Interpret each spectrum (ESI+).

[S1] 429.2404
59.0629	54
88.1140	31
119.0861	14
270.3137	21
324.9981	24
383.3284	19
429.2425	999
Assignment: The ion is C24H38KO4+. This ion alone may not settle the call. Retention time: 3.3 min.

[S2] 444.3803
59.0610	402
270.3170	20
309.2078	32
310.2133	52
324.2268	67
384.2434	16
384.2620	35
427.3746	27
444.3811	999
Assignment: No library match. Formula candidates: C24H50N3O4+, score 0.12. Small ions: 59.0610 C2H7N2+. Retention time: 3.3 min.

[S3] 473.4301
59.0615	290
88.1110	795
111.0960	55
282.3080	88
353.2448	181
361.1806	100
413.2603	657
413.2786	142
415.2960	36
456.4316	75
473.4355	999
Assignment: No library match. No confident formula. Small ions: 88.1110 C5H14N+, 59.0615 C2H7N2+. Retention time: 3.3 min.

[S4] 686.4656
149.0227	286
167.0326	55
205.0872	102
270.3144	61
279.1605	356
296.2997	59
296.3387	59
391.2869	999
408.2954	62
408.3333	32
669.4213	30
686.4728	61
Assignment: Best ion formula, uncertain: C40H64NO8+. This ion alone may not settle the call. Retention time: 3.4 min.

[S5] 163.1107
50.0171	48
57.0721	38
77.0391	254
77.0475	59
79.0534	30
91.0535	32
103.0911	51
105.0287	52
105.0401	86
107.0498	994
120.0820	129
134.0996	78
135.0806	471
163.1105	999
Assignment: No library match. No confident formula. Small ions: 107.0498 C7H7O+, 77.0391 C6H5+. Retention time: 3.4 min.

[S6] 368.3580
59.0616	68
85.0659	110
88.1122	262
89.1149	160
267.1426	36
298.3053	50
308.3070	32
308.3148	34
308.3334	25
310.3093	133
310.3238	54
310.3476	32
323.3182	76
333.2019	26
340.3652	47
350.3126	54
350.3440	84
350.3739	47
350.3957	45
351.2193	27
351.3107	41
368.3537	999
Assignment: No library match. No confident formula. Small ions: 88.1122 C5H14N+, 85.0659 C5H9O+. Retention time: 3.4 min.

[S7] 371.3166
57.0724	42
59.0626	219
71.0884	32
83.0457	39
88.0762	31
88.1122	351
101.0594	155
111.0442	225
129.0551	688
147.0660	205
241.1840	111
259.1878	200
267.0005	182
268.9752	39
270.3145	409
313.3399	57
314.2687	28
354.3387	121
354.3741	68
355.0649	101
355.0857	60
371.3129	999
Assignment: Main product ions: 147.0660 C6H11O4+, 129.0551 C6H9O3+, 111.0442 C6H7O2+, 101.0594 C5H9O2+. Likely formula C22H42O4 ([M+H]+, ion C22H43O4+). Retention time: 3.4 min.

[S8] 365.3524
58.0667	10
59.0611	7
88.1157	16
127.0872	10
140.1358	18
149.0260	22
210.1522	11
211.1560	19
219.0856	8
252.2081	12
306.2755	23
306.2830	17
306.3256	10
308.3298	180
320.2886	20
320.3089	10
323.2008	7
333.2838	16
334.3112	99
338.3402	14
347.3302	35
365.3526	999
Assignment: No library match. Formula candidates: C23H45N2O+, score 0.32. Neutral losses: CH5N to 334.3112. Small ions: 127.0872 C6H11N2O+. Retention time: 3.4 min.

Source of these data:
Organism: Mus musculus
Study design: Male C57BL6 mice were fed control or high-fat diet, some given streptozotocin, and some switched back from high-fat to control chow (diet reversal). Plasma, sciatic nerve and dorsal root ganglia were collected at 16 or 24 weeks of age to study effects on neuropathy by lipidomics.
Sample: material: dorsal root ganglia; strain: C57BL/6; treatment: high-fat diet; time: 16 weeks of age
Title: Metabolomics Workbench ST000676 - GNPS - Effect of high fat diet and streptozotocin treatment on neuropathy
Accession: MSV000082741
